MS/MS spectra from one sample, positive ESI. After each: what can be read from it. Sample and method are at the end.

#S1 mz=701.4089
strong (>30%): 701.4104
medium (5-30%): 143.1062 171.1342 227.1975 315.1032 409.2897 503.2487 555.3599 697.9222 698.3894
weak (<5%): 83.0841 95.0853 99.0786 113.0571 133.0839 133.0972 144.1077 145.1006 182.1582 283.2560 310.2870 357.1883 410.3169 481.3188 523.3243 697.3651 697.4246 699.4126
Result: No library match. Formula: undetermined. Fragments with one fitting formula: 145.1006 C11H13+, 95.0853 C7H11+, 83.0841 C6H11+. It comes off at 393 s.

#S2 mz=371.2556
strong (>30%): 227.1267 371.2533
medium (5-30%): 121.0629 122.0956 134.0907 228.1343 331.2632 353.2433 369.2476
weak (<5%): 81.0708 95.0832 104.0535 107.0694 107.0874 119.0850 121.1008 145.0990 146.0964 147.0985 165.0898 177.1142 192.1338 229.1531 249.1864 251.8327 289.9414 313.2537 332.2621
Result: Composition C22H36NaO3+; not identified further. This ion alone may not settle the call. It comes off at 390 s.

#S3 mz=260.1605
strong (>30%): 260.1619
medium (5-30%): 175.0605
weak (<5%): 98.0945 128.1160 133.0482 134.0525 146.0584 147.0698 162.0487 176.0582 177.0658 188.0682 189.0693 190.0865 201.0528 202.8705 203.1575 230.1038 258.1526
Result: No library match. Formula: undetermined. Fragments with one fitting formula: 128.1160 C6H14N3+, 98.0945 C6H12N+. It comes off at 475 s.

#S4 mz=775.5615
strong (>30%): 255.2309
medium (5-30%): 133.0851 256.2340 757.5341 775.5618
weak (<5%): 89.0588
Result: Tentative composition C39H81O14+. What was isolated is the M+2 isotope of that ion. It comes off at 412 s.

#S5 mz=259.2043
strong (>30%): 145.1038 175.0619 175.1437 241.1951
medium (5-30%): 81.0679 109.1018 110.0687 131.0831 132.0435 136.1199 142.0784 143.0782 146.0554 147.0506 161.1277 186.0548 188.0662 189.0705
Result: Tentative composition C18H27O+. It comes off at 424 s.

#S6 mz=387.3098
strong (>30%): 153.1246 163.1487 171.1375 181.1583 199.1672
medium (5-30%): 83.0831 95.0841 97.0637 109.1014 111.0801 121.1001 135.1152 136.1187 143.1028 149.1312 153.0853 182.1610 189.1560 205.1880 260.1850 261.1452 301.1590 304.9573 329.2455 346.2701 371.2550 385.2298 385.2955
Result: Tentative composition C22H43O5+. It comes off at 393 s.

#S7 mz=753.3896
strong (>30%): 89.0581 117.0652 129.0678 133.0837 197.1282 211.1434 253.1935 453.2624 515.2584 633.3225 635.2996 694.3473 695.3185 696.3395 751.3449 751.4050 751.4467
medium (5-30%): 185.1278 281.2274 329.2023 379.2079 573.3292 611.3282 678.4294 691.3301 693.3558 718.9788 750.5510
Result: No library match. Formula: undetermined. Neutral losses: C6H12O6 to 573.3292. Fragments with one fitting formula: 89.0581 C4H9O2+. It comes off at 350 s.

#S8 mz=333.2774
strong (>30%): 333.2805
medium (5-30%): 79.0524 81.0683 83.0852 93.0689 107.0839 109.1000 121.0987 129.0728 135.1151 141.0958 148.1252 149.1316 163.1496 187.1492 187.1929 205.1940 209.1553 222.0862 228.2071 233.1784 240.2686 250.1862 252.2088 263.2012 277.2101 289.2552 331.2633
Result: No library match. Formula: undetermined. Fragments with one fitting formula: 149.1316 C11H17+, 83.0852 C6H11+. It comes off at 405 s.

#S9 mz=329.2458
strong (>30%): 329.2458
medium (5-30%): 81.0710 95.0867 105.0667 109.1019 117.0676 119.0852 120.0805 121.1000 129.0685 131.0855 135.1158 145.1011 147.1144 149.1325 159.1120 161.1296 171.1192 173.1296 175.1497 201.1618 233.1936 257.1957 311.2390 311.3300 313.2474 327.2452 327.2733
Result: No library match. Formula: undetermined. Fragments with one fitting formula: 149.1325 C11H17+, 145.1011 C11H13+, 135.1158 C10H15+, 131.0855 C10H11+, 120.0805 C8H10N+, 119.0852 C9H11+. It comes off at 394 s.

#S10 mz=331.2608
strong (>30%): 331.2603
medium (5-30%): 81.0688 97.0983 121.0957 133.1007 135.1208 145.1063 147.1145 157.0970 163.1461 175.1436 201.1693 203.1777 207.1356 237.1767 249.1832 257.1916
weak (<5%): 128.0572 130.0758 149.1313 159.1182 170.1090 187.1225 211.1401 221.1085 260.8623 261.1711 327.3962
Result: Composition C22H35O2+; not identified further. It comes off at 445 s.

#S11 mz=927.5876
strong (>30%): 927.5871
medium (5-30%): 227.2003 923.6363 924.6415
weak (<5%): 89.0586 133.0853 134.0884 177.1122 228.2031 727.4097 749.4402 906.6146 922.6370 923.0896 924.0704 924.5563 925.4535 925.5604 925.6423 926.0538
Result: Tentative composition C44H88NaO18+. A better scan would help confirm this. It comes off at 374 s.

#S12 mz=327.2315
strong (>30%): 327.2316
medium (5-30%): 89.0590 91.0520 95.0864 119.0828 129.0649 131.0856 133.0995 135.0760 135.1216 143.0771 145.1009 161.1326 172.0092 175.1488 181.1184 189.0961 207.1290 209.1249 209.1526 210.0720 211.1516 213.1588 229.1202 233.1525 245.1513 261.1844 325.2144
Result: Tentative composition C22H31O2+. It comes off at 367 s.

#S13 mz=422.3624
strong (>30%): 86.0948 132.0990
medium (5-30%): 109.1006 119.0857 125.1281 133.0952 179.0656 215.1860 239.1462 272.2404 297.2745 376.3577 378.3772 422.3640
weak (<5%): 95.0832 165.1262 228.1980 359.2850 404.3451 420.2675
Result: Composition C26H48NO3+; not identified further. A better scan would help confirm this. Much of the strong signal is not assigned to this ion. It comes off at 470 s.

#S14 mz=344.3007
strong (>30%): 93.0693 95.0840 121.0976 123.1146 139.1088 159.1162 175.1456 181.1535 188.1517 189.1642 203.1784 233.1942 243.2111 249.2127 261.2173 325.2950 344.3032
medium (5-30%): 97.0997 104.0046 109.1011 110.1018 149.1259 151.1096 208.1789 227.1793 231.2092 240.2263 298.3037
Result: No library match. Formula: undetermined. Fragments with one fitting formula: 149.1259 C6H17N2O2+, 109.1011 C8H13+, 97.0997 C7H13+, 93.0693 C7H9+. It comes off at 424 s.

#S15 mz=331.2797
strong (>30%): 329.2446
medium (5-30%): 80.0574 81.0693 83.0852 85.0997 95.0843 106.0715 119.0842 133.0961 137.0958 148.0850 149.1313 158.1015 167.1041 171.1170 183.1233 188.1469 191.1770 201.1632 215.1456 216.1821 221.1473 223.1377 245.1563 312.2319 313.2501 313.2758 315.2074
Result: Composition C19H39O4+; not identified further. A better scan would help confirm this. Much of the strong signal is not assigned to this ion. It comes off at 434 s.

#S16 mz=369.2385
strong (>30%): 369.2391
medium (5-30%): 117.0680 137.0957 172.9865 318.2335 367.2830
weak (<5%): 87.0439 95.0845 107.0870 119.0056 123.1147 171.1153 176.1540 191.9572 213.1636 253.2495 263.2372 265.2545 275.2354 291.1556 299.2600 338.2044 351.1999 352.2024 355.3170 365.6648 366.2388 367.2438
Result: Composition C22H34NaO3+; not identified further. This ion alone may not settle the call. It comes off at 400 s.

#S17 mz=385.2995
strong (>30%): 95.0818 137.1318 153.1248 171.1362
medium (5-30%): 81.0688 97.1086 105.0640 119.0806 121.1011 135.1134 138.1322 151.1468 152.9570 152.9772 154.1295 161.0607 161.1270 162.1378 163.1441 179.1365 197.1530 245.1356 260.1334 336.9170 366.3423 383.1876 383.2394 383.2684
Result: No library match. Formula: undetermined. Fragments with one fitting formula: 151.1468 C11H19+, 137.1318 C10H17+, 121.1011 C9H13+, 105.0640 C3H9N2O2+. It comes off at 425 s.

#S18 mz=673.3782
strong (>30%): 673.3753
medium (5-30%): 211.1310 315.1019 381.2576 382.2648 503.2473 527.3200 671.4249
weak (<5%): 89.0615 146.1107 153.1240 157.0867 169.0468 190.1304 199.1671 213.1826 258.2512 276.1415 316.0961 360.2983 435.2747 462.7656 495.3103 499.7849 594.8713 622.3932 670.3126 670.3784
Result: Tentatively Rha-Rha-C10-C10, CCCCCCCC(CC(=O)O)OC(=O)CC(CCCCCCC)OC1OC(C)C(O)C(O)C1OC1OC(C)C(O)C(O)C1O or a related isomer (C32H58O13, [M+Na]+). A better scan would help confirm this. It comes off at 361 s.
Assigned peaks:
673.3753: C32H58NaO13+ (precursor)
527.3200: C28H47O9+ (C4H11NaO4 lost)
503.2473: C24H39O11+ (C8H19NaO2 lost)
495.3103: C24H47O10+ (C8H11NaO3 lost)
213.1826: C13H25O2+
211.1310: C12H19O3+
199.1671: C12H23O2+
153.1240: C8H18NaO+
Candidates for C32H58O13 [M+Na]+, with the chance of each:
Rha-Rha-C10-C10, CCCCCCCC(CC(=O)O)OC(=O)CC(CCCCCCC)OC1OC(C)C(O)C(O)C1OC1OC(C)C(O)C(O)C1O: 0.52
CCCCCCCC(CC(=O)O)OC(=O)CC(CCCCCCC)OC1OC(C)C(O)C(OC2OC(C)C(O)C(O)C2O)C1O: 0.04
CCCCCCCC(CC(=O)O)OC(=O)CC(CCCCCCC)OC1(OC2OC(C)C(O)C(O)C2O)COC(C)C(O)C1O: 0.04
CCCCCC(C)C(CC(=O)O)OC(=O)CC(OC1OC(C)C(O)C(O)C1OC1OC(C)C(O)C(O)C1O)C(C)CCCCC: 0.03
not listed: 0.37

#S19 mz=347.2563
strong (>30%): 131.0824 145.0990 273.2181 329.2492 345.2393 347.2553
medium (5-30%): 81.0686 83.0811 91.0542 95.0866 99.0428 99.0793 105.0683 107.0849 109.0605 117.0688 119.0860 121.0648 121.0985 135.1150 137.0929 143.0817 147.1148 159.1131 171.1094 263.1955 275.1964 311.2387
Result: Composition C22H35O3+; not identified further. It comes off at 396 s.

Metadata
Sample origin: Homo sapiens
MS platform: maXis
Study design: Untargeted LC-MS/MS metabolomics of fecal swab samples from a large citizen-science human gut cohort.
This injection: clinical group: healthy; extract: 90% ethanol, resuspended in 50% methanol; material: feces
Project: AmericanGut3K dataset
Tags: Fecal
MassIVE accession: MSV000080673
